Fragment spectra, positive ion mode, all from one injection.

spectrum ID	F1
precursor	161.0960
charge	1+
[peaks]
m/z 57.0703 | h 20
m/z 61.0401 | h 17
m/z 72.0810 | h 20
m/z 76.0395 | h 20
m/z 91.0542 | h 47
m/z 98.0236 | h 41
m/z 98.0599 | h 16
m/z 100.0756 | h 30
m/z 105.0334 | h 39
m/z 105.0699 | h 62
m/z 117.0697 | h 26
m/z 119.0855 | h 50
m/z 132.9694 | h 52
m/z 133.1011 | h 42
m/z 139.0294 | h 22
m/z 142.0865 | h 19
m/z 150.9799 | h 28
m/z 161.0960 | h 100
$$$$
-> Ion C11H13O+, likely [M+H]+ of C11H12O; structure open. Elutes at 223 s.

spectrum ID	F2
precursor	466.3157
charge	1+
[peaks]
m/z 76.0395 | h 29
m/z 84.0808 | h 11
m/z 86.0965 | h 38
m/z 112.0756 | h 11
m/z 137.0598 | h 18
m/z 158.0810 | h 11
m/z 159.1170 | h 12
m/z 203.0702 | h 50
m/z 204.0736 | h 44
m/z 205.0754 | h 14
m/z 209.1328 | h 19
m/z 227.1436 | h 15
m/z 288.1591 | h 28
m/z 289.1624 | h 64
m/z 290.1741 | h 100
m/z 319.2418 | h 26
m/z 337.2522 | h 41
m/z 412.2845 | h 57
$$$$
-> [M+H]+ of C26H43NO6; probably glycocholic acid, CC(CCC(=O)NCC(=O)O)C1CCC2C3C(O)CC4CC(O)CCC4(C)C3CC(O)C12C or a near isomer. A better scan would help confirm this. Confidence 0.82. Elutes at 223 s.
Peak formulas, by exact mass: m/z 412.2845 C26H38NO3+ loss of 3 H2O | m/z 337.2522 C24H33O+ loss of C2H11NO5 | m/z 319.2418 C24H31+ loss of C2H13NO6 | m/z 290.1741 C17H24NO3+ loss of C9H20O3 | m/z 227.1436 C16H19O+ | m/z 209.1328 C16H17+ | m/z 203.0702 C12H11O3+ | m/z 159.1170 C12H15+ | m/z 158.0810 C7H12NO3+ | m/z 137.0598 C8H9O2+ | m/z 112.0756 C6H10NO+ | m/z 86.0965 C5H12N+ | m/z 84.0808 C5H10N+ | m/z 76.0395 C2H6NO2+
Possible structures for C26H43NO6 [M+H]+ (probability): glycocholic acid, CC(CCC(=O)NCC(=O)O)C1CCC2C3C(O)CC4CC(O)CCC4(C)C3CC(O)C12C (0.37) | CC(CCC(=O)NCC(=O)O)C1CCC2C3(O)CCC4CC(O)CCC4(C)C3CC(O)C12C (0.07) | glycohyocholic acid, CC(CCC(=O)NCC(=O)O)C1CCC2C3C(O)C(O)C4CC(O)CCC4(C)C3CCC12C (0.04) | other (0.52)

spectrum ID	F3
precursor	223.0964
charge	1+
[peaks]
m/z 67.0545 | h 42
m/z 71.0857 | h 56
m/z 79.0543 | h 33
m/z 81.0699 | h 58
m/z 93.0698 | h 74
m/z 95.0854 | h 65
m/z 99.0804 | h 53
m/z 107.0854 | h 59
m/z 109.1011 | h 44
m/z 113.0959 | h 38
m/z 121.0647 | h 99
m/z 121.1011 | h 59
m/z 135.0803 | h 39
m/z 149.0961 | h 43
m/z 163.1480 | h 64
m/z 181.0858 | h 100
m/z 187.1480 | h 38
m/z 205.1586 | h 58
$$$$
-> Ion C12H15O4+, likely [M+H]+ of C12H14O4; structure open. Confidence 0.87. Elutes at 224 s.
Peak formulas, by exact mass: m/z 181.0858 C10H13O3+ loss of C2H2O | m/z 149.0961 C10H13O+ loss of C2H2O3 | m/z 135.0803 C9H11O+ loss of C3H4O3 | m/z 121.1011 C9H13+ loss of C3H2O4 | m/z 121.0647 C8H9O+ loss of C4H6O3 | m/z 109.1011 C8H13+ loss of C4H2O4 | m/z 107.0854 C8H11+ loss of C4H4O4 | m/z 99.0804 C6H11O+ loss of C6H4O3 | m/z 95.0854 C7H11+ loss of C5H4O4 | m/z 93.0698 C7H9+ loss of C5H6O4 | m/z 81.0699 C6H9+ loss of C6H6O4 | m/z 79.0543 C6H7+ loss of C6H8O4 | m/z 71.0857 C5H11+ loss of C7H4O4 | m/z 67.0545 C5H7+ loss of C7H8O4

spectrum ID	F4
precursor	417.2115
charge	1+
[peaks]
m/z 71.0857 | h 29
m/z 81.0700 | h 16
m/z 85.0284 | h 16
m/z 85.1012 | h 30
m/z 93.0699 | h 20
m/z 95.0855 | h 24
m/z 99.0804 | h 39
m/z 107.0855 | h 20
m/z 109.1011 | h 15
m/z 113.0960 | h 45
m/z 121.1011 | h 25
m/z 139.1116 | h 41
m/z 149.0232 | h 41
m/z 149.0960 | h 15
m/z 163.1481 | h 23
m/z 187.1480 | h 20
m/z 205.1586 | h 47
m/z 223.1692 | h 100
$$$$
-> Ion C20H33O9+, likely [M+H]+ of C20H32O9; structure open. Confidence 0.79. Elutes at 224 s.
Peak formulas, by exact mass: m/z 223.1692 C14H23O2+ loss of C6H10O7 | m/z 205.1586 C14H21O+ | m/z 187.1480 C14H19+ | m/z 163.1481 C12H19+ | m/z 149.0960 C10H13O+ | m/z 149.0232 C8H5O3+ | m/z 139.1116 C9H15O+ | m/z 121.1011 C9H13+ | m/z 113.0960 C7H13O+ | m/z 109.1011 C8H13+ | m/z 107.0855 C8H11+ | m/z 99.0804 C6H11O+ | m/z 95.0855 C7H11+ | m/z 93.0699 C7H9+ | m/z 85.1012 C6H13+ | m/z 85.0284 C4H5O2+ | m/z 81.0700 C6H9+ | m/z 71.0857 C5H11+

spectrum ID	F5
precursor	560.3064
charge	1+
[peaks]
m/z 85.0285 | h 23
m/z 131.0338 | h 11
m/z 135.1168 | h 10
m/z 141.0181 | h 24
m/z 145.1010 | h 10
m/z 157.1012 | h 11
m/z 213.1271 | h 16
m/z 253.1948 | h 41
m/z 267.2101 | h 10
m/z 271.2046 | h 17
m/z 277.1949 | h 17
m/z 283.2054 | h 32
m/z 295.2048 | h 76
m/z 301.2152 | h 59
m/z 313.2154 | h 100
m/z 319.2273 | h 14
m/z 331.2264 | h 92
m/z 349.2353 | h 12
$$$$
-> Ion C27H46NO11+, likely [M+NH4]+ of C27H42O11; structure open. Likely class: Steroids and steroid derivatives. Confidence 0.90. Elutes at 226 s.
Peak formulas, by exact mass: m/z 331.2264 C21H31O3+ | m/z 319.2273 C20H31O3+ | m/z 301.2152 C20H29O2+ | m/z 295.2048 C21H27O+ | m/z 283.2054 C20H27O+ | m/z 277.1949 C21H25+ | m/z 271.2046 C19H27O+ | m/z 267.2101 C20H27+ | m/z 253.1948 C19H25+ | m/z 213.1271 C15H17O+ | m/z 157.1012 C12H13+ | m/z 145.1010 C11H13+ | m/z 141.0181 C6H5O4+ | m/z 135.1168 C10H15+ | m/z 131.0338 C5H7O4+ | m/z 85.0285 C4H5O2+
Possible structures for C27H42O11 [M+NH4]+ (probability): CC12CCC(OC3OC(C(=O)O)C(O)C(O)C3O)CC1CCC1C2C(O)CC2(C)C1CCC2(O)C(=O)CO (0.12) | Cortolone-3-glucuronide, CC12CC(OC3OC(C(=O)O)C(O)C(O)C3O)CCC1CCC1C2C(=O)CC2(C)C1CCC2(O)C(O)CO (0.09) | other (0.79)

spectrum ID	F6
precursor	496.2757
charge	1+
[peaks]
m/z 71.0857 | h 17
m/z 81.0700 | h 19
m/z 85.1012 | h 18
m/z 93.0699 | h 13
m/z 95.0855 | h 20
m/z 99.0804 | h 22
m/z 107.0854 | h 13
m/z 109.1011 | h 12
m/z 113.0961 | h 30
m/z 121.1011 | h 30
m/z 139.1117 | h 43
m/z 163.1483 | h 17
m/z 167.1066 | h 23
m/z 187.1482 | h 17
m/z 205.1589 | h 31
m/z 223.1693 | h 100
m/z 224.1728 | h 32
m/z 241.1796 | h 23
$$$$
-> By mass alone: 163.1483 C12H19+, 139.1117 C9H15O+, 121.1011 C9H13+, 113.0961 C7H13O+, 109.1011 C8H13+, 107.0854 C8H11+, 99.0804 C6H11O+, 95.0855 C7H11+, 93.0699 C7H9+, 85.1012 C6H13+, 81.0700 C6H9+, 71.0857 C5H11+. Elutes at 226 s.

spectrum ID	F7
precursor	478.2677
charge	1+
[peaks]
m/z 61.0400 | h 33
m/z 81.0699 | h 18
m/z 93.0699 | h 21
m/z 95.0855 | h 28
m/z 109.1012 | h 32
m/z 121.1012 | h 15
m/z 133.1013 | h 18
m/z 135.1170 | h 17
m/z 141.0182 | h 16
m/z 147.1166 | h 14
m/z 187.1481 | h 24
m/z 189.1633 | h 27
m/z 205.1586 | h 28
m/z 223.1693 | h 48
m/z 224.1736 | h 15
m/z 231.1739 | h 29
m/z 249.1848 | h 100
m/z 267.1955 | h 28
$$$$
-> By mass alone: 147.1166 C11H15+, 135.1170 C10H15+, 133.1013 C10H13+, 121.1012 C9H13+, 109.1012 C8H13+, 95.0855 C7H11+, 93.0699 C7H9+, 81.0699 C6H9+. Elutes at 228 s.

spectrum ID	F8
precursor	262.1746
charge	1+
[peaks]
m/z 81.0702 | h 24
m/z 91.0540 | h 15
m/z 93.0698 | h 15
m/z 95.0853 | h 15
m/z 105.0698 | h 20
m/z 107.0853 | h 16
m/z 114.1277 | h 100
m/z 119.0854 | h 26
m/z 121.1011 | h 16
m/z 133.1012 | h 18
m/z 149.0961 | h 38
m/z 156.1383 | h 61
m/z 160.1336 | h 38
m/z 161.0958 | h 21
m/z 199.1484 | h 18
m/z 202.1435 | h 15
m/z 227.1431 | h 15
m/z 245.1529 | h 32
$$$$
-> By mass alone: 160.1336 C8H18NO2+, 156.1383 C9H18NO+, 114.1277 C7H16N+, 95.0853 C7H11+, 81.0702 C6H9+. Elutes at 230 s.

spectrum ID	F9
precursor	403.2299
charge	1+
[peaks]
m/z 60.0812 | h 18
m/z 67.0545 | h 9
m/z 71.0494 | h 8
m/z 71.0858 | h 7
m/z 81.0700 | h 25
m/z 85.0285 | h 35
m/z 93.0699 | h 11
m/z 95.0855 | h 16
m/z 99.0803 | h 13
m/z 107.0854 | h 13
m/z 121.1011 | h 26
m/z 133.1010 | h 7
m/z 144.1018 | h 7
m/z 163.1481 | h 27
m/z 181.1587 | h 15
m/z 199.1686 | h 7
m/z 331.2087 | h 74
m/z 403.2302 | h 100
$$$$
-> Tentative composition C18H36NaO8+. Confidence 0.63. Elutes at 232 s.
Peak formulas, by exact mass: m/z 403.2302 precursor | m/z 331.2087 C15H32NaO6+ loss of C3H4O2 | m/z 199.1686 C12H23O2+ | m/z 181.1587 C12H21O+ | m/z 163.1481 C12H19+ | m/z 133.1010 C10H13+ | m/z 121.1011 C9H13+ | m/z 107.0854 C8H11+ | m/z 99.0803 C6H11O+ | m/z 95.0855 C7H11+ | m/z 93.0699 C7H9+ | m/z 85.0285 C4H5O2+ | m/z 81.0700 C6H9+ | m/z 71.0858 C5H11+ | m/z 71.0494 C4H7O+ | m/z 67.0545 C5H7+
Possible structures for C18H36O8 [M+Na]+ (probability): CCC(C)COCCOCCOCCOCCOCCOCCC(=O)O (0.20) | CCCCCOCCOCCOCCOCCOCCOCCC(=O)O (0.06) | other (0.74)

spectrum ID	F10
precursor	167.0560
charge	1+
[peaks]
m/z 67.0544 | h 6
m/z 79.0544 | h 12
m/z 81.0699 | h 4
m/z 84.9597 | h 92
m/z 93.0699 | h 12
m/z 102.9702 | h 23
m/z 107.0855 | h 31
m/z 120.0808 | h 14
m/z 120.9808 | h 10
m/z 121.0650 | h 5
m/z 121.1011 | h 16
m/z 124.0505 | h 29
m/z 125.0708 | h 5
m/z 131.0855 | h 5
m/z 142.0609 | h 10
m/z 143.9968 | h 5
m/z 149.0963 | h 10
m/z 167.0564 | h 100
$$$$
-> Ion C6H7N4O2+, likely [M+H]+ of C6H6N4O2; structure open. Much of the strong signal is not assigned to this ion. Elutes at 234 s.

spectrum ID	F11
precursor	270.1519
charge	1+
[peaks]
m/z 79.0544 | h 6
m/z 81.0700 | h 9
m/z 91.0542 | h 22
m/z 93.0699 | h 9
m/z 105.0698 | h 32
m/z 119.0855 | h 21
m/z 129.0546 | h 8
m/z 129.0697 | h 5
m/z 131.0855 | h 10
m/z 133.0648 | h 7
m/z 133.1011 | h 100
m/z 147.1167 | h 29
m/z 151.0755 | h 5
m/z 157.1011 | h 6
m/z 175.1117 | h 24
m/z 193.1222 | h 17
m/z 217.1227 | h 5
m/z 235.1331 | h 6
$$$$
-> Tentative composition C14H24NO2S+. This ion alone may not settle the call. Confidence 0.85. Elutes at 235 s.
Peak formulas, by exact mass: m/z 193.1222 C12H17O2+ loss of C2H7NS | m/z 175.1117 C12H15O+ loss of C2H9NOS | m/z 157.1011 C12H13+ loss of C2H11NO2S | m/z 151.0755 C9H11O2+ loss of C5H13NS | m/z 147.1167 C11H15+ loss of C3H9NO2S | m/z 133.1011 C10H13+ loss of C4H11NO2S | m/z 133.0648 C9H9O+ loss of C5H15NOS | m/z 131.0855 C10H11+ loss of C4H13NO2S | m/z 129.0697 C10H9+ loss of C4H15NO2S | m/z 119.0855 C9H11+ loss of C5H13NO2S | m/z 105.0698 C8H9+ loss of C6H15NO2S | m/z 93.0699 C7H9+ loss of C7H15NO2S | m/z 91.0542 C7H7+ loss of C7H17NO2S | m/z 81.0700 C6H9+ loss of C8H15NO2S | m/z 79.0544 C6H7+ loss of C8H17NO2S

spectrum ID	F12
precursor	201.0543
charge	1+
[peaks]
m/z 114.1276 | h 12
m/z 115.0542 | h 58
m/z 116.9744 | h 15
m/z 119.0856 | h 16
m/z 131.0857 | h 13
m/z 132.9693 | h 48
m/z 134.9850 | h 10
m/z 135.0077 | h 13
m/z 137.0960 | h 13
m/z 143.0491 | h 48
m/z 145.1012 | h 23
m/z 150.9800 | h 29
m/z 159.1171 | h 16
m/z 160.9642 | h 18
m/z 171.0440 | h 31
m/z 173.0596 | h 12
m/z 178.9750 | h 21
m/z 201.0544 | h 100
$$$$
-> Composition C12H9O3+; not identified further. Elutes at 237 s.

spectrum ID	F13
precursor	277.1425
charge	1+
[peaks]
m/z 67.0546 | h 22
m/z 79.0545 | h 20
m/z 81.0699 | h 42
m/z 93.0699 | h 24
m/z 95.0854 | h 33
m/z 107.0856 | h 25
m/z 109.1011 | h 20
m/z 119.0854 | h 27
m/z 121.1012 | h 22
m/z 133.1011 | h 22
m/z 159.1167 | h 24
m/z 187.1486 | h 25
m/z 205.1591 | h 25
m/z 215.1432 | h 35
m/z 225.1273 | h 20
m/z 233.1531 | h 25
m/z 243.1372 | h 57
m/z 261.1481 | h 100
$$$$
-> Tentative composition C16H21O4+. A better scan would help confirm this. Confidence 0.83. Elutes at 238 s.
Peak formulas, by exact mass: m/z 233.1531 C15H21O2+ loss of CO2 | m/z 215.1432 C15H19O+ loss of CH2O3 | m/z 205.1591 C14H21O+ loss of C2O3 | m/z 187.1486 C14H19+ loss of C2H2O4 | m/z 159.1167 C12H15+ loss of C4H6O4 | m/z 133.1011 C10H13+ loss of C6H8O4 | m/z 121.1012 C9H13+ loss of C7H8O4 | m/z 119.0854 C9H11+ loss of C7H10O4 | m/z 109.1011 C8H13+ loss of C8H8O4 | m/z 107.0856 C8H11+ loss of C8H10O4 | m/z 95.0854 C7H11+ loss of C9H10O4 | m/z 93.0699 C7H9+ loss of C9H12O4 | m/z 81.0699 C6H9+ loss of C10H12O4 | m/z 79.0545 C6H7+ loss of C10H14O4 | m/z 67.0546 C5H7+

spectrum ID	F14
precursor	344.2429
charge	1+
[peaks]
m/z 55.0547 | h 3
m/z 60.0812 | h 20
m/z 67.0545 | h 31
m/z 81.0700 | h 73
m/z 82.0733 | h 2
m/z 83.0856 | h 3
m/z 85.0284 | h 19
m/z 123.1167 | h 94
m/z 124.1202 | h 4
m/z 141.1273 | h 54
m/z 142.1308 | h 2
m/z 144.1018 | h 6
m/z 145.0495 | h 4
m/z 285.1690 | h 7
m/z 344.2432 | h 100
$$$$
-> Ion C18H34NO5+, likely [M+H]+ of C18H33NO5; structure open. Confidence 0.86. Elutes at 238 s.
Peak formulas, by exact mass: m/z 344.2432 precursor | m/z 285.1690 C15H25O5+ loss of C3H9N | m/z 145.0495 C6H9O4+ loss of C12H25NO | m/z 144.1018 C7H14NO2+ | m/z 141.1273 C9H17O+ | m/z 123.1167 C9H15+ | m/z 85.0284 C4H5O2+ | m/z 81.0700 C6H9+ | m/z 67.0545 C5H7+ | m/z 60.0812 C3H10N+

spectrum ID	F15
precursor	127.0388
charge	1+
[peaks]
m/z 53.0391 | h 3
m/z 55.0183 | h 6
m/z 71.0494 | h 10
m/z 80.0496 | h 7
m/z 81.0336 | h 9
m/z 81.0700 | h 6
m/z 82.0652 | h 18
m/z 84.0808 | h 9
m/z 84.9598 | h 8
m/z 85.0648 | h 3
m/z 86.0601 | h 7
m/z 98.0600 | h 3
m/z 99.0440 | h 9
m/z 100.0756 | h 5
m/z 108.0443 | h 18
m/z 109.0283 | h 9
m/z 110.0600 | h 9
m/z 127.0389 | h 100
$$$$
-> Precursor loses H2O to 109.0283, CO to 99.0440, CH2O2 to 81.0336, C2H2O3 to 53.0391. By mass alone: 109.0283 C6H5O2+, 99.0440 C5H7O2+, 81.0336 C5H5O+, 71.0494 C4H7O+, 55.0183 C3H3O+, 53.0391 C4H5+. Elutes at 239 s.

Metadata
Organism or sample type: Homo sapiens
Acquired on: Q Exactive
Study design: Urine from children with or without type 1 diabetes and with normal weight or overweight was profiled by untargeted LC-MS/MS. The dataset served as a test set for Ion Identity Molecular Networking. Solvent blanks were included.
Material: urine
Method: C18 RP-UHPLC, positive mode, Q Exactive
Dataset: IIN - Seed Urine Data
Repository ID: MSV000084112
